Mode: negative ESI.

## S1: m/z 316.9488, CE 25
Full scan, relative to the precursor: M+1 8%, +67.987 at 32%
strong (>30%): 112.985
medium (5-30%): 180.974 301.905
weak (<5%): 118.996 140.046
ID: Likely inorganic or metal-containing ion. Retention time: 16.6 min.

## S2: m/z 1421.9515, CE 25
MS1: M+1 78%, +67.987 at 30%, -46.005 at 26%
strong (>30%): 253.218 [C16H29O2-] 281.249 [C18H33O2-] 829.444 1421.953 [precursor]
medium (5-30%): 78.958 [O3P-] 152.995 255.234 [C16H31O2-] 267.806 279.235 [C18H31O2-] 281.282 301.900 389.211 417.243
weak (<5%): 103.906 121.883 253.278
ID: Ion formula probably C77H140NaO17P2-. Another ion of the same compound would help confirm this. Retention time: 16.5 min.

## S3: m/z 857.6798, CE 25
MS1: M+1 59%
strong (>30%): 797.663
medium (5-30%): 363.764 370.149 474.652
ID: Ion formula probably C48H94N2O8P-. This scan alone may not settle the call. Retention time: 16.7 min.

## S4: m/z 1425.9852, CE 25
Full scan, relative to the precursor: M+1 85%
strong (>30%): 78.958 152.996 [C3H6O5P-] 253.218 [C16H29O2-] 279.234 [C18H31O2-] 281.250 [C18H33O2-]
medium (5-30%): 255.233 [C16H31O2-] 389.212 [C19H34O6P-] 407.222 [C19H36O7P-] 415.227 [C21H36O6P-] 417.243 [C21H38O6P-] 433.236 [C21H38O7P-] 435.253 [C21H40O7P-] 671.469 697.485 699.504 1425.987 [precursor]
weak (<5%): 78.935 96.969 134.985 171.007 254.221 280.236 282.254 305.251 384.038 389.265 391.227 [C19H36O6P-] 409.237 669.453 673.477 727.495 753.515 807.464 832.477 833.478 886.109
ID: Ion formula probably C79H143O17P2-. Retention time: 16.7 min.

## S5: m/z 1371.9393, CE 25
strong (>30%): 152.996 [C3H6O5P-] 253.218 [C16H29O2-] 389.214 [C26H29O3-]
medium (5-30%): 78.958 114.073 164.995 281.249 [C18H33O2-] 407.220 950.082 1371.923 [precursor]
ID: Ion formula probably C75H137O17P2-. Retention time: 16.6 min.

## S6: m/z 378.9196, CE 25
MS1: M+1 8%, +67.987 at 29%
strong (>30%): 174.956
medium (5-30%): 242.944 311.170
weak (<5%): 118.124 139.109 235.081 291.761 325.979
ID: Likely inorganic or metal-containing ion. This scan alone may not settle the call. Retention time: 16.6 min.

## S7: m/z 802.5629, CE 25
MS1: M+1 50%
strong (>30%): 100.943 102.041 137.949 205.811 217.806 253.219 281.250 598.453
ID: Ion formula probably C43H81NO10P-. Retention time: 16.6 min.

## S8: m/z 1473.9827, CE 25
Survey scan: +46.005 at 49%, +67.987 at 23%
strong (>30%): 152.996 [C3H6O5P-] 279.234 [C18H31O2-] 281.250 [C18H33O2-] 1473.984 [precursor]
medium (5-30%): 78.958 133.016 217.239 253.220 415.229 [C28H31O3-] 448.953 510.754 855.458
ID: Ion formula probably C83H143O17P2-. Retention time: 16.7 min.

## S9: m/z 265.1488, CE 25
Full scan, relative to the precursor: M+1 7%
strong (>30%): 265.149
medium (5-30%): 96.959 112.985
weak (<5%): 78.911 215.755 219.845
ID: Ion formula probably C12H25O4S-. Retention time: 16.6 min.

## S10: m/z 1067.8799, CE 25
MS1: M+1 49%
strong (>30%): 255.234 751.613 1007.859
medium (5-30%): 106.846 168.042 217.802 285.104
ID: Losses from the precursor: C2H4O2 to 1007.859. No formula scored well. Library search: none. Retention time: 16.7 min.

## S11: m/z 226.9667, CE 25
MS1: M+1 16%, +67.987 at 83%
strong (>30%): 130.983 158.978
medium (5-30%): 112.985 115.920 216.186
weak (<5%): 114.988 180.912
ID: Likely inorganic or metal-containing ion. Retention time: 16.6 min.

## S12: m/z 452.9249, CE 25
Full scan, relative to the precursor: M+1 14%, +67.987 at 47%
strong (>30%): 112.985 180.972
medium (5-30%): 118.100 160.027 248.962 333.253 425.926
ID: Likely inorganic or metal-containing ion. Retention time: 16.7 min.

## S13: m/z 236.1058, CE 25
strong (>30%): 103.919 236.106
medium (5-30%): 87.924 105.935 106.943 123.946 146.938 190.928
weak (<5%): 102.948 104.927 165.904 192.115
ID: Likely inorganic or metal-containing ion. The spectrum may be mixed. Retention time: 16.6 min.

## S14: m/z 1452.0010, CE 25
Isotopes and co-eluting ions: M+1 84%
strong (>30%): 78.958 152.996 [C3H6O5P-] 279.234 [C18H31O2-] 281.250 [C18H33O2-]
medium (5-30%): 96.969 253.218 [C16H29O2-] 305.250 [C20H33O2-] 389.213 [C26H29O3-] 415.227 [C21H36O6P-] 417.243 [C21H38O6P-] 433.237 [C21H38O7P-] 435.253 [C21H40O7P-] 671.466 695.466 697.484 699.500 723.496 1452.000 [precursor]
weak (<5%): 134.985 171.007 255.234 267.235 277.219 [C18H29O2-] 280.236 282.252 301.948 307.266 391.227 407.221 413.216 441.244 [C30H33O3-] 459.255 753.515 833.480 1101.495
ID: Ion formula probably C81H145O17P2-. Retention time: 16.6 min.

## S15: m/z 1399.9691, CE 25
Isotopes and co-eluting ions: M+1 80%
strong (>30%): 78.958 152.995 [C3H6O5P-] 253.218 [C16H29O2-] 281.250 [C18H33O2-] 389.211 [C19H34O6P-] 671.469
medium (5-30%): 96.969 255.233 [C16H31O2-] 279.234 [C18H31O2-] 407.222 [C19H36O7P-] 417.243 [C21H38O6P-] 1399.966 [precursor]
weak (<5%): 125.075 227.203 254.221 282.251 390.213 391.230 400.415 415.230 435.256 [C28H35O4-] 516.486 533.956 643.444 645.461 697.480 699.499 727.497 807.456 1314.700
ID: Ion formula probably C77H141O17P2-. This scan alone may not settle the call. Retention time: 16.6 min.

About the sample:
Organism: Homo sapiens
Mass spectrometer: ABI Sciex 6600 TripleTOF
Study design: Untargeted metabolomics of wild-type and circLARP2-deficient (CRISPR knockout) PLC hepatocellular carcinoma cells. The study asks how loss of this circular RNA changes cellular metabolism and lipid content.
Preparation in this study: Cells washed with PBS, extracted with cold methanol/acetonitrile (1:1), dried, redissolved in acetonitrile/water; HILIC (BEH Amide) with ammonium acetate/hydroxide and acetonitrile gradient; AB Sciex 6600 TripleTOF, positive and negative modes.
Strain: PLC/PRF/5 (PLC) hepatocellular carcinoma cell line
Material: Cultured cells
Genotype: circLARP2 knockout
Sample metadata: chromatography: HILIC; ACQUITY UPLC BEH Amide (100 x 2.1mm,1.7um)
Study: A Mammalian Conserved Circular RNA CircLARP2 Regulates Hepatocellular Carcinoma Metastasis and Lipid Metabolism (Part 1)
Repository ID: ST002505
